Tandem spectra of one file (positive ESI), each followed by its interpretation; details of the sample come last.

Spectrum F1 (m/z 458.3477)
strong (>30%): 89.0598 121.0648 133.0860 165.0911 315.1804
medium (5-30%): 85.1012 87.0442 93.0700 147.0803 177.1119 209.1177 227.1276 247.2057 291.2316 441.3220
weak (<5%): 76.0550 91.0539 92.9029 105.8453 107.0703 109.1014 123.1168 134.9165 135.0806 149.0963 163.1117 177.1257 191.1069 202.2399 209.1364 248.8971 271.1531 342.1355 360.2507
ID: [M+NH4]+ of C25H44O6; a weak lead is CCCCCCCCCc1ccc(OCCOCCOCCOCCOCCO)cc1 or something close to it. Likely class: Benzene and substituted derivatives. tR 10.7 min.
Chance of each structure for C25H44O6 [M+NH4]+: CCCCCCC(C)(C)c1ccc(OCCOCCOCCOCCOCCO)cc1 (0.28); CCCCCCCCCc1ccc(OCCOCCOCCOCCOCCO)cc1 (0.14); none of these (0.58)
Peak assignments: m/z 85.1012 C6H13+; m/z 87.0442 C4H7O2+; m/z 93.0700 C7H9+; m/z 109.1014 C8H13+; m/z 121.0648 C8H9O+; m/z 123.1168 C9H15+; m/z 135.0806 C9H11O+; m/z 147.0803 C10H11O+; m/z 163.1117 C11H15O+; m/z 165.0911 C10H13O2+; m/z 209.1177 C12H17O3+; m/z 227.1276 C12H19O4+; m/z 247.2057 C17H27O+; m/z 315.1804 C16H27O6+; m/z 441.3220 C25H45O6+

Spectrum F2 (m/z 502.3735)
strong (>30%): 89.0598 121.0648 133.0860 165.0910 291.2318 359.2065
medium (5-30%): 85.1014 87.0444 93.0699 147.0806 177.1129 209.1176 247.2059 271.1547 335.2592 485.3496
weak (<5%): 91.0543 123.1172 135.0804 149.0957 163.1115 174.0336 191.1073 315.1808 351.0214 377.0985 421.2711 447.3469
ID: [M+NH4]+ of C27H48O7; a weak lead is CCCCCCCCCc1ccc(OCCOCCOCCOCCOCCOCCO)cc1 or something close to it. Likely class: Benzene and substituted derivatives. tR 10.7 min.
Chance of each structure for C27H48O7 [M+NH4]+: CCCCCCC(C)(C)c1ccc(OCCOCCOCCOCCOCCOCCO)cc1 (0.21); CCCCCCCCCc1ccc(OCCOCCOCCOCCOCCOCCO)cc1 (0.14); none of these (0.65)
Peak assignments: m/z 85.1014 C6H13+; m/z 87.0444 C4H7O2+; m/z 91.0543 C7H7+; m/z 93.0699 C7H9+; m/z 121.0648 C8H9O+; m/z 147.0806 C10H11O+; m/z 165.0910 C10H13O2+; m/z 209.1176 C12H17O3+; m/z 247.2059 C17H27O+; m/z 271.1547 C14H23O5+; m/z 315.1808 C16H27O6+; m/z 359.2065 C18H31O7+

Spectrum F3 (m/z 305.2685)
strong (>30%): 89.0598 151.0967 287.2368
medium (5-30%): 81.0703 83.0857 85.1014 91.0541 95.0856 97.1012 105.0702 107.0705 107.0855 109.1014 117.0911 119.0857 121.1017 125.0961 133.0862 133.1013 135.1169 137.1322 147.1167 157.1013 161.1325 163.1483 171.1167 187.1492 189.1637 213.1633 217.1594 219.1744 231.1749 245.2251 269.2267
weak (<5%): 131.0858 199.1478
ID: [M+H]+ of C17H36O4; a weak lead is 2-[2-(2-undecoxyethoxy)ethoxy]ethanol, CCCCCCCCCCCOCCOCCOCCO or something close to it. Likely class: Organooxygen compounds. A better scan would help confirm this. tR 10.7 min.
Chance of each structure for C17H36O4 [M+H]+: 2-[2-(2-undecoxyethoxy)ethoxy]ethanol, CCCCCCCCCCCOCCOCCOCCO (0.53); 2-[2-[2-(8-methyldecoxy)ethoxy]ethoxy]ethanol, CCC(C)CCCCCCCOCCOCCOCCO (0.03); 2-[2-[2-(2-methyldecoxy)ethoxy]ethoxy]ethanol, CCCCCCCCC(C)COCCOCCOCCO (0.03); none of these (0.41)
Peak assignments: m/z 81.0703 C6H9+; m/z 83.0857 C6H11+; m/z 85.1014 C6H13+; m/z 91.0541 C7H7+; m/z 95.0856 C7H11+; m/z 97.1012 C7H13+; m/z 105.0702 C8H9+; m/z 107.0705 C4H11O3+; m/z 107.0855 C8H11+; m/z 109.1014 C8H13+; m/z 117.0911 C6H13O2+; m/z 119.0857 C9H11+; m/z 121.1017 C9H13+; m/z 125.0961 C8H13O+; m/z 133.1013 C10H13+; m/z 135.1169 C10H15+; m/z 137.1322 C10H17+; m/z 147.1167 C11H15+; m/z 151.0967 C6H15O4+; m/z 161.1325 C12H17+; m/z 163.1483 C12H19+; m/z 189.1637 C14H21+

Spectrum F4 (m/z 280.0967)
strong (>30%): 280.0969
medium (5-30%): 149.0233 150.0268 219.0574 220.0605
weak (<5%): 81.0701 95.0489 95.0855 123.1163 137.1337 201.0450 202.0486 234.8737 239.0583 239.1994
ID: Ion formula C18H16OP+; adduct and structure open. The selected precursor is its M+1 isotope peak. tR 10.6 min.

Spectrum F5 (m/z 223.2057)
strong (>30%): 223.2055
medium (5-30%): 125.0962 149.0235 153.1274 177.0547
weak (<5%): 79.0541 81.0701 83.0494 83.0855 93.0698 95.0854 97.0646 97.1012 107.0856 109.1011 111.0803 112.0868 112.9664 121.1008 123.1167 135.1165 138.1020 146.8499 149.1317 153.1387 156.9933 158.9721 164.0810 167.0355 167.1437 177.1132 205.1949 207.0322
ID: Likely formula C15H26O ([M+H]+, ion C15H27O+). tR 10.9 min.

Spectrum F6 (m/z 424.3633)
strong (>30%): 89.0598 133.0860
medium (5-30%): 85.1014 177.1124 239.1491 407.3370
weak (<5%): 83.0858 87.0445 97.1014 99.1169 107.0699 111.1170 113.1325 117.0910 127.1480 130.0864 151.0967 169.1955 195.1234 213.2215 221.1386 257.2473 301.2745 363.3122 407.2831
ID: Likely Laureth-5, CCCCCCCCCCCCOCCOCCOCCOCCOCCO or a close isomer (C22H46O6, [M+NH4]+). Likely class: Organooxygen compounds. tR 10.9 min.
Chance of each structure for C22H46O6 [M+NH4]+: Laureth-5, CCCCCCCCCCCCOCCOCCOCCOCCOCCO (0.82); none of these (0.18)
Peak assignments: m/z 85.1014 C6H13+; m/z 97.1014 C7H13+; m/z 151.0967 C6H15O4+; m/z 239.1491 C10H23O6+; m/z 407.3370 C22H47O6+

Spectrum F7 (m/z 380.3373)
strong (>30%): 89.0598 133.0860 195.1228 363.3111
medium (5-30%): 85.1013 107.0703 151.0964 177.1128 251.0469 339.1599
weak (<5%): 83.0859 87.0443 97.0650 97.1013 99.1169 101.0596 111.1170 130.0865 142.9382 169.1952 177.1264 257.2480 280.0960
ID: Likely 3,6,9,12-Tetraoxatetracosan-1-ol, CCCCCCCCCCCCOCCOCCOCCOCCO or a close isomer (C20H42O5, [M+NH4]+). Likely class: Organooxygen compounds. tR 10.9 min.
Chance of each structure for C20H42O5 [M+NH4]+: 3,6,9,12-Tetraoxatetracosan-1-ol, CCCCCCCCCCCCOCCOCCOCCOCCO (0.82); 2-[2-[2-[2-(3-methylundecoxy)ethoxy]ethoxy]ethoxy]ethanol, CCCCCCCCC(C)CCOCCOCCOCCOCCO (0.06); none of these (0.12)
Peak assignments: m/z 85.1013 C6H13+; m/z 107.0703 C4H11O3+; m/z 151.0964 C6H15O4+; m/z 195.1228 C8H19O5+; m/z 363.3111 C20H43O5+

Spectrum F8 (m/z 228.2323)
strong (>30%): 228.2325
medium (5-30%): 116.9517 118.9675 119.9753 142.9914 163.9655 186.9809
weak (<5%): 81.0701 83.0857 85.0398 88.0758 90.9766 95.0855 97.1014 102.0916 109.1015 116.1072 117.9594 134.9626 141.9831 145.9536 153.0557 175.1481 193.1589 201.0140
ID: Ion formula C14H30NO+; adduct and structure open. tR 10.8 min.

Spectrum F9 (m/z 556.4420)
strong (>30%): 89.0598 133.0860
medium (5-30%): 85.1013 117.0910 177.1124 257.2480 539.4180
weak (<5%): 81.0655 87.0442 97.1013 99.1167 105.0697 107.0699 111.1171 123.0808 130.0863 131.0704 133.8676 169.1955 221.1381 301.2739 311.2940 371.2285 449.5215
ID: [M+NH4]+ of C28H58O9; a weak lead is Octaethylene glycol monododecyl ether, CCCCCCCCCCCCOCCOCCOCCOCCOCCOCCOCCOCCO or something close to it. Likely class: Organooxygen compounds. tR 10.9 min.
Chance of each structure for C28H58O9 [M+NH4]+: Octaethylene glycol monododecyl ether, CCCCCCCCCCCCOCCOCCOCCOCCOCCOCCOCCOCCO (0.58); none of these (0.42)
Peak assignments: m/z 85.1013 C6H13+; m/z 87.0442 C4H7O2+; m/z 89.0598 C4H9O2+; m/z 97.1013 C7H13+; m/z 117.0910 C6H13O2+; m/z 133.0860 C6H13O3+; m/z 177.1124 C8H17O4+; m/z 257.2480 C16H33O2+; m/z 371.2285 C16H35O9+

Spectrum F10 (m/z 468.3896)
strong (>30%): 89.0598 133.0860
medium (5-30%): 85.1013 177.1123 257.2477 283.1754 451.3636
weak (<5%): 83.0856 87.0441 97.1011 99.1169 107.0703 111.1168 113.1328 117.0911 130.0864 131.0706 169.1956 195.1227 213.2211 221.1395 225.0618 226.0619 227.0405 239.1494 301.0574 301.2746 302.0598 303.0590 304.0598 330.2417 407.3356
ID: Likely formula C24H50O7 ([M+NH4]+, ion C24H54NO7+). Likely class: Organooxygen compounds. tR 10.9 min.
Chance of each structure for C24H50O7 [M+NH4]+: Hexaethylene glycol monododecyl ether, CCCCCCCCCCCCOCCOCCOCCOCCOCCOCCO (0.38); CCCCCCCCCCC(C)OCCOCCOCCOCCOCCOCCO (in silico) (0.05); none of these (0.57)
Peak assignments: m/z 85.1013 C6H13+; m/z 257.2477 C16H33O2+; m/z 283.1754 C12H27O7+; m/z 451.3636 C24H51O7+

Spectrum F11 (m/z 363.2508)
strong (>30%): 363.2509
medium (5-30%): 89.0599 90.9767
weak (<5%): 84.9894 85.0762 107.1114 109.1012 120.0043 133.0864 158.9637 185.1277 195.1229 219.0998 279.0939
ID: Tentative composition C20H36NaO4+. A better scan would help confirm this. tR 10.9 min.

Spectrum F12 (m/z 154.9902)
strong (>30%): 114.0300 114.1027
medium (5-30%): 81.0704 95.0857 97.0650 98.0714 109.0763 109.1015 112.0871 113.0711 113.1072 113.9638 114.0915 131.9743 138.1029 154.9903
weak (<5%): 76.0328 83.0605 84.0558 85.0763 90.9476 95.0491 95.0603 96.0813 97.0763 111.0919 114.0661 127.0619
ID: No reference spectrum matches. No formula scored well. tR 10.8 min.

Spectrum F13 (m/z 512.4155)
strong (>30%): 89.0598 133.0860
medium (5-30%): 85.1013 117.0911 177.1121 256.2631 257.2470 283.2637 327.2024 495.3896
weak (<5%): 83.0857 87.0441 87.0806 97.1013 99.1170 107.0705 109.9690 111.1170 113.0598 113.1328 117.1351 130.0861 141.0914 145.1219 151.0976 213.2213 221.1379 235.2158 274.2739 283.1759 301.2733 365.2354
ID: [M+NH4]+ of C26H54O8; a weak lead is Dodecylheptaglycol, CCCCCCCCCCCCOCCOCCOCCOCCOCCOCCOCCO or something close to it. Likely class: Organooxygen compounds. tR 10.9 min.
Chance of each structure for C26H54O8 [M+NH4]+: Dodecylheptaglycol, CCCCCCCCCCCCOCCOCCOCCOCCOCCOCCOCCO (0.70); none of these (0.30)
Peak assignments: m/z 85.1013 C6H13+; m/z 87.0441 C4H7O2+; m/z 89.0598 C4H9O2+; m/z 97.1013 C7H13+; m/z 113.0598 C6H9O2+; m/z 117.0911 C6H13O2+; m/z 133.0860 C6H13O3+; m/z 177.1121 C8H17O4+; m/z 256.2631 C16H34NO+; m/z 257.2470 C16H33O2+; m/z 327.2024 C14H31O8+; m/z 495.3896 C26H55O8+

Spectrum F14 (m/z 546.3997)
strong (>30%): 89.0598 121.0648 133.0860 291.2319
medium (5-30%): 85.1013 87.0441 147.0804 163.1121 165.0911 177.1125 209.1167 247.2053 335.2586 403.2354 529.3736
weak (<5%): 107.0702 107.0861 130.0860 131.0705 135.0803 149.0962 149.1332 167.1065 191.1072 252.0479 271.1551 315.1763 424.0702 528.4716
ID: [M+NH4]+ of C29H52O8; a weak lead is CCCCCCCCCc1ccc(OCCOCCOCCOCCOCCOCCOCCO)cc1 or something close to it. Likely class: Benzene and substituted derivatives. tR 10.7 min.
Chance of each structure for C29H52O8 [M+NH4]+: CCCCCCCCCc1ccc(OCCOCCOCCOCCOCCOCCOCCO)cc1 (0.22); CCCCCCC(C)(C)c1ccc(OCCOCCOCCOCCOCCOCCOCCO)cc1 (0.18); none of these (0.60)
Peak assignments: m/z 85.1013 C6H13+; m/z 87.0441 C4H7O2+; m/z 121.0648 C8H9O+; m/z 131.0705 C6H11O3+; m/z 147.0804 C10H11O+; m/z 149.0962 C10H13O+; m/z 163.1121 C11H15O+; m/z 165.0911 C10H13O2+; m/z 191.1072 C12H15O2+; m/z 209.1167 C12H17O3+; m/z 247.2053 C17H27O+; m/z 291.2319 C19H31O2+; m/z 529.3736 C29H53O8+

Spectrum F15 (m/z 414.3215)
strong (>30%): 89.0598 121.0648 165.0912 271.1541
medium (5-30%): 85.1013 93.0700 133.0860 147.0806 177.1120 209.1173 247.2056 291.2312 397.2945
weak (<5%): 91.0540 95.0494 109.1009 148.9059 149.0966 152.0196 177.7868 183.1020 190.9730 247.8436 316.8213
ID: Likely formula C23H40O5 ([M+NH4]+, ion C23H44NO5+). tR 10.7 min.
Chance of each structure for C23H40O5 [M+NH4]+: CCCCCCC(C)(C)c1ccc(OCCOCCOCCOCCO)cc1 (0.30); none of these (0.70)
Peak assignments: m/z 85.1013 C6H13+; m/z 93.0700 C7H9+; m/z 121.0648 C8H9O+; m/z 147.0806 C10H11O+; m/z 165.0912 C10H13O2+; m/z 209.1173 C12H17O3+; m/z 271.1541 C14H23O5+; m/z 397.2945 C23H41O5+

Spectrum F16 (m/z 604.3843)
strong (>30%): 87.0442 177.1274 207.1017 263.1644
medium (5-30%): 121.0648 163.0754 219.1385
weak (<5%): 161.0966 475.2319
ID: [M+NH4]+ of C34H50O8, probably Cc1cc(CCC(=O)OCCOCCOCCOC(=O)CCc2cc(C)c(O)c(C(C)(C)C)c2)cc(C(C)(C)C)c1O. Likely class: Benzene and substituted derivatives. tR 10.7 min.
Chance of each structure for C34H50O8 [M+NH4]+: Cc1cc(CCC(=O)OCCOCCOCCOC(=O)CCc2cc(C)c(O)c(C(C)(C)C)c2)cc(C(C)(C)C)c1O (0.85); none of these (0.15)
Peak assignments: m/z 87.0442 C4H7O2+; m/z 121.0648 C8H9O+; m/z 163.0754 C10H11O2+; m/z 177.1274 C12H17O+ (piece *Cc1cc(C)c(O)c(C(C)(C)C)c1); m/z 207.1017 C12H15O3+; m/z 219.1385 C14H19O2+ (piece *C(=O)CCc1cc(C)c(O)c(C(C)(C)C)c1); m/z 263.1644 C16H23O3+ (piece *CCOC(=O)CCc1cc(C)c(O)c(C(C)(C)C)c1)

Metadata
Source given for the study: environmental samples
Instrument: Q Exactive
Run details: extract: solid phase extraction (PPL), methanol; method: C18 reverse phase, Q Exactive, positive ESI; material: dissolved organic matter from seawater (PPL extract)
Data set: Lab ETNP 2017 and 2018
